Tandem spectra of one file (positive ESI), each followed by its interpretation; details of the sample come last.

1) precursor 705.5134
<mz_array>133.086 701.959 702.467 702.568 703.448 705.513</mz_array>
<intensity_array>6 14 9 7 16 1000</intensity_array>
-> Best ion formula, uncertain: C36H74NaO11+. Another ion of the same compound would help confirm this. Eluted at 7.6 min.

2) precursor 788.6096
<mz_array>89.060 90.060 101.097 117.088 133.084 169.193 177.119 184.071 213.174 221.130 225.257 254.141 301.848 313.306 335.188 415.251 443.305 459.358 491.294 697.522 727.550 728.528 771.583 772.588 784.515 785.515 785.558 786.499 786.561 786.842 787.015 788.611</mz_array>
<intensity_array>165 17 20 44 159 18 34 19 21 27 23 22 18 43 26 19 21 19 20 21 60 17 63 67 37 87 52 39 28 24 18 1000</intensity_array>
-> Ion C40H86NO13+, likely [M+NH4]+ of C40H82O13; structure open. Eluted at 7.6 min.

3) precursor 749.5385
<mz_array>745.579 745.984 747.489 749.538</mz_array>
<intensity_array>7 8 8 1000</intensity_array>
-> Best ion formula, uncertain: C38H78NaO12+. Another ion of the same compound would help confirm this. Eluted at 7.6 min.

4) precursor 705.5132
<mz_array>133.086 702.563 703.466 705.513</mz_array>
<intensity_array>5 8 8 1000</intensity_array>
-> Best ion formula, uncertain: C36H74NaO11+. Another ion of the same compound would help confirm this. Eluted at 7.7 min.

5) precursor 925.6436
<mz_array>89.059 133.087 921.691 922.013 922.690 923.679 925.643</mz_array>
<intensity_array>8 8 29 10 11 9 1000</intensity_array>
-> Best ion formula, uncertain: C46H94NaO16+. Another ion of the same compound would help confirm this. Eluted at 7.6 min.

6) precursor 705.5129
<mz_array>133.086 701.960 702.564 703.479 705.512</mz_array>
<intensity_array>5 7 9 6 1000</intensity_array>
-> Best ion formula, uncertain: C36H74NaO11+. Another ion of the same compound would help confirm this. Eluted at 7.7 min.

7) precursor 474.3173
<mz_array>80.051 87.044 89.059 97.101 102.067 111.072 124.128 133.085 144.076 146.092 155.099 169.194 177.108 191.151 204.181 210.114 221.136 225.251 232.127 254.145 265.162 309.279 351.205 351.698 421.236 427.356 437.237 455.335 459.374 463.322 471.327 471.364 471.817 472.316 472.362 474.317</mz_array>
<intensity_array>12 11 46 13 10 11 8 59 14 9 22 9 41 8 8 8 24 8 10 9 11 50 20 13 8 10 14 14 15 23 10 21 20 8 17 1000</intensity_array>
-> Small ions: 169.194 C12H25+, 144.076 C5H10N3O2+, 133.085 C6H13O3+, 97.101 C7H13+, 89.059 C4H9O2+, 87.044 C4H7O2+. Eluted at 7.6 min.

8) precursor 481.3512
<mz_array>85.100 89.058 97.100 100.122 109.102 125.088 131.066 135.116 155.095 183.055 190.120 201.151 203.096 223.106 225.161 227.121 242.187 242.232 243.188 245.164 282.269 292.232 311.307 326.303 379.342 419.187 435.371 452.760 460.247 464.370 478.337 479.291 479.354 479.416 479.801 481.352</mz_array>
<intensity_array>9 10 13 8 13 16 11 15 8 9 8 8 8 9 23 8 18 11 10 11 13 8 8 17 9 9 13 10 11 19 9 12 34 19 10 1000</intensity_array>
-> Small ions: 135.116 C10H15+, 97.100 C7H13+. Eluted at 7.6 min.

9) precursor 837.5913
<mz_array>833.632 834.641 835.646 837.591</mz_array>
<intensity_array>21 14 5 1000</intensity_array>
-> Best ion formula, uncertain: C42H86NaO14+. Another ion of the same compound would help confirm this. Eluted at 7.6 min.

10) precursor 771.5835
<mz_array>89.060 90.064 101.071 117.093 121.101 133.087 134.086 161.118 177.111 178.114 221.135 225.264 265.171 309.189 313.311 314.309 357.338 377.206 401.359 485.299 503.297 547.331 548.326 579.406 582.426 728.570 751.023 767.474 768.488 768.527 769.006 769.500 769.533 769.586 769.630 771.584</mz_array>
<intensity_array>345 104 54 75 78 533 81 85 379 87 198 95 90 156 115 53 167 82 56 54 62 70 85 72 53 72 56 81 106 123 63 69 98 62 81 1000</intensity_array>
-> Ion C40H83O13+, likely [M+H]+ of C40H82O13; structure open. Eluted at 7.6 min.

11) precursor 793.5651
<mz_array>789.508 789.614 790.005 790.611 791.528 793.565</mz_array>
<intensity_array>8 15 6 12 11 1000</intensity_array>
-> Best ion formula, uncertain: C40H82NaO13+. Another ion of the same compound would help confirm this. Eluted at 7.6 min.

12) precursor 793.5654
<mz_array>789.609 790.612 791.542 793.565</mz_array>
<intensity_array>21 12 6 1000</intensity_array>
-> Best ion formula, uncertain: C40H82NaO13+. Another ion of the same compound would help confirm this. Eluted at 7.6 min.

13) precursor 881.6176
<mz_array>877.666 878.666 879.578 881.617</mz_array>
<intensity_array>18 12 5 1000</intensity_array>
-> Composition C44H90NaO15+; not identified further. Another ion of the same compound would help confirm this. Eluted at 7.6 min.

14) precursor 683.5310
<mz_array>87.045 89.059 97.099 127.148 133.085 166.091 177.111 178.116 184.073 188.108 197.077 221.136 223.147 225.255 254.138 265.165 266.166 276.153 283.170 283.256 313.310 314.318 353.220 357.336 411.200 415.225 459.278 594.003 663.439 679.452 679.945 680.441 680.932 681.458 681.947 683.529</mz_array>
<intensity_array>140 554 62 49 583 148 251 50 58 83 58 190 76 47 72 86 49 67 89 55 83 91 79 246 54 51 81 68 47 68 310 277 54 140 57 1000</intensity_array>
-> Ion C36H75O11+, likely [M+H]+ of C36H74O11; structure open. (p = 0.85). Eluted at 7.7 min.
Candidates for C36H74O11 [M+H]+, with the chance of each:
- CCCCCCCCCCCCCCCCOCCOCCOCCOCCOCCOCCOCCOCCOCCOCCO 0.49
- other 0.51
Annotated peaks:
- 89.059 = C4H9O2+
- 127.148 = C9H19+
- 133.085 = C6H13O3+
- 184.073 = C9H12O4+•
- 223.147 = C17H19+
- 313.310 = C20H41O2+
- 357.336 = C22H45O3+
- 459.278 = C20H43O11+
- 683.529 = precursor

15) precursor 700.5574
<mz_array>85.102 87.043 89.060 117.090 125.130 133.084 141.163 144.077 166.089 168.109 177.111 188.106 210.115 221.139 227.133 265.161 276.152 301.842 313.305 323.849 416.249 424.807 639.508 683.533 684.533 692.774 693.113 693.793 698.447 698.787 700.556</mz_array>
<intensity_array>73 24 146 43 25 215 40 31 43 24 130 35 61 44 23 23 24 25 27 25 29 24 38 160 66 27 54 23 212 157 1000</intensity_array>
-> Best ion formula, uncertain: C36H78NO11+. A better scan would help confirm this. Eluted at 7.7 min.

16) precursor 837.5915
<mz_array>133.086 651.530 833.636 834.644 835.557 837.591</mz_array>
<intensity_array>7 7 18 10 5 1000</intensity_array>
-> Best ion formula, uncertain: C42H86NaO14+. Another ion of the same compound would help confirm this. Eluted at 7.6 min.
